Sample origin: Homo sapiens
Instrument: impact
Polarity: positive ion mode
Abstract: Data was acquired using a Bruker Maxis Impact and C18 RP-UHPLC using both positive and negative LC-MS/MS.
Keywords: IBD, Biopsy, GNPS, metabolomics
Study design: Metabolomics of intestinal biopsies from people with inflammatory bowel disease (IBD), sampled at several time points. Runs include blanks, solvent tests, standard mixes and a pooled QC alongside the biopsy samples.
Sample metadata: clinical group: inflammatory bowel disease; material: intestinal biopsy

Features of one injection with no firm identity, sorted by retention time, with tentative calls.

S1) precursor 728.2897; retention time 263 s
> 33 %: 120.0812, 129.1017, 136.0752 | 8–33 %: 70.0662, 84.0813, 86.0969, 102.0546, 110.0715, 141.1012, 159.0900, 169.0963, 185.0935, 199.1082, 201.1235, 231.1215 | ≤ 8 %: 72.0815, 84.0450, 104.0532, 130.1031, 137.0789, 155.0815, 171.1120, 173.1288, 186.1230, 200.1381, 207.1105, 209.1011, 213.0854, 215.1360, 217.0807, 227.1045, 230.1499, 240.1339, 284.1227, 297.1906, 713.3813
By mass alone: 102.0546 C4H8NO2+, 86.0969 C5H12N+, 84.0813 C5H10N+, 84.0450 C4H6NO+, 72.0815 C4H10N+. Possible markers: 86.0969 (leucine or isoleucine immonium), 84.0813 (lysine or pipecolate immonium).

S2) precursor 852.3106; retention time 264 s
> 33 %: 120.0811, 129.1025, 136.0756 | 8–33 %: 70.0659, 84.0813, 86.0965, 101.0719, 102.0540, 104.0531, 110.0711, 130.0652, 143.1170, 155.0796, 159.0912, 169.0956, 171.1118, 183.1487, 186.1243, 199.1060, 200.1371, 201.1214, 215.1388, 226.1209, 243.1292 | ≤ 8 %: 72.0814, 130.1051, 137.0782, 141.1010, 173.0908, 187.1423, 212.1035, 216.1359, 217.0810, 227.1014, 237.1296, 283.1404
By mass alone: 130.0652 C9H8N+, 102.0540 C4H8NO2+, 86.0965 C5H12N+, 84.0813 C5H10N+, 72.0814 C4H10N+, 70.0659 C4H8N+. Possible markers: 86.0965 (leucine or isoleucine immonium), 84.0813 (lysine or pipecolate immonium), 70.0659 (proline immonium).

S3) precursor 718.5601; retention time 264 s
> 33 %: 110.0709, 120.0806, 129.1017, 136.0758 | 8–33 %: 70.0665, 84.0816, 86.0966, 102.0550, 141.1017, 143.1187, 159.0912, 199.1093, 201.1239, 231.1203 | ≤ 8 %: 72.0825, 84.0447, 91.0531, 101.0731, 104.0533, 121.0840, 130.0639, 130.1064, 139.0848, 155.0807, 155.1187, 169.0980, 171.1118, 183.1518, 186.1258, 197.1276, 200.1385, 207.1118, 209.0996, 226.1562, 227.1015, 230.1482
By mass alone: 102.0550 C4H8NO2+, 86.0966 C5H12N+, 84.0816 C5H10N+, 84.0447 C4H6NO+. Possible markers: 86.0966 (leucine or isoleucine immonium), 84.0816 (lysine or pipecolate immonium).

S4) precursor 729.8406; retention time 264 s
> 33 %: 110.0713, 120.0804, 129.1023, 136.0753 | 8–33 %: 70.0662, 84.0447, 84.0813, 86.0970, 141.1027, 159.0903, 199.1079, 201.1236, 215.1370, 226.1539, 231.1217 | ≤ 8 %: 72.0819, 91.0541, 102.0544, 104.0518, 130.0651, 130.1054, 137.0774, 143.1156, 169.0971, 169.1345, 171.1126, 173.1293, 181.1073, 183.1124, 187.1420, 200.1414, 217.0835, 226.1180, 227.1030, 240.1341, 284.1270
By mass alone: 141.1027 C7H13N2O+, 130.0651 C9H8N+, 102.0544 C4H8NO2+, 91.0541 C7H7+, 86.0970 C5H12N+, 84.0813 C5H10N+, 84.0447 C4H6NO+. Possible markers: 86.0970 (leucine or isoleucine immonium), 84.0813 (lysine or pipecolate immonium).

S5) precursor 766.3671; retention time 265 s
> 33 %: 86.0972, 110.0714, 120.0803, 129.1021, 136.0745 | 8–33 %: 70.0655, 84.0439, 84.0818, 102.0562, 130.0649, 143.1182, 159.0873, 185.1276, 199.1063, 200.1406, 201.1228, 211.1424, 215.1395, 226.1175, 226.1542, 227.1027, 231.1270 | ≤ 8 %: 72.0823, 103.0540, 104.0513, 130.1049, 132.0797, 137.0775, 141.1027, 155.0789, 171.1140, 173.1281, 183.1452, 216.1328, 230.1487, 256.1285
By mass alone: 143.1182 C7H15N2O+, 141.1027 C7H13N2O+, 130.0649 C9H8N+, 103.0540 C8H7+, 86.0972 C5H12N+, 84.0439 C4H6NO+, 70.0655 C4H8N+. Possible markers: 86.0972 (leucine or isoleucine immonium), 70.0655 (proline immonium).

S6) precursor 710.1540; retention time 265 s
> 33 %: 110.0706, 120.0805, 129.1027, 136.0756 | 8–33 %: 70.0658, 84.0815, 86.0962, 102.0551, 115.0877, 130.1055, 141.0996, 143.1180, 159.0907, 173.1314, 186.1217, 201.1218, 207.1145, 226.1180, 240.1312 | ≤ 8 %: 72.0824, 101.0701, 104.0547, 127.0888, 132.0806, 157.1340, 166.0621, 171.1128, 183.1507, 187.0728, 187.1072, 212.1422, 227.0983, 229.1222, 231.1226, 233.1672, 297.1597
By mass alone: 157.1340 C8H17N2O+, 143.1180 C7H15N2O+, 132.0806 C9H10N+, 102.0551 C4H8NO2+, 101.0701 C4H9N2O+, 86.0962 C5H12N+, 84.0815 C5H10N+, 70.0658 C4H8N+. Possible markers: 86.0962 (leucine or isoleucine immonium), 84.0815 (lysine or pipecolate immonium).

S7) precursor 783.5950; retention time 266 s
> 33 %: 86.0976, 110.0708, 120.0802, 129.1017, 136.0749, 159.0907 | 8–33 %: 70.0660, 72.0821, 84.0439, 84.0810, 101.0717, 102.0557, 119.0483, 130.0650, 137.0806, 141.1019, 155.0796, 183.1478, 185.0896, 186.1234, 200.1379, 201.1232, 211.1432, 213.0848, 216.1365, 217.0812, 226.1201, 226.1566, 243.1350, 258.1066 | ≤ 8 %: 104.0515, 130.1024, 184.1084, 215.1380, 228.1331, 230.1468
By mass alone: 130.0650 C9H8N+, 102.0557 C4H8NO2+, 101.0717 C4H9N2O+, 84.0810 C5H10N+, 84.0439 C4H6NO+, 70.0660 C4H8N+. Possible markers: 84.0810 (lysine or pipecolate immonium), 70.0660 (proline immonium).

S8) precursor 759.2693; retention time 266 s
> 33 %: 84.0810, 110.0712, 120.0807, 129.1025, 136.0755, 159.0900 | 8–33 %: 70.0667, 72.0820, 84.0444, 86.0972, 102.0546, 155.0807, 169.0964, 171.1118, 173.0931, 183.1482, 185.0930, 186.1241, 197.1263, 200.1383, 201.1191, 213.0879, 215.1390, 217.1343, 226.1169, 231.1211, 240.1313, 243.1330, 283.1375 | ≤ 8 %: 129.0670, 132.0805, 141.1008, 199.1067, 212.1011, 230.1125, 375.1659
By mass alone: 132.0805 C9H10N+, 102.0546 C4H8NO2+, 86.0972 C5H12N+, 84.0810 C5H10N+, 84.0444 C4H6NO+. Possible markers: 86.0972 (leucine or isoleucine immonium), 84.0810 (lysine or pipecolate immonium), 84.0444 (glutamate or glutamine fragment).
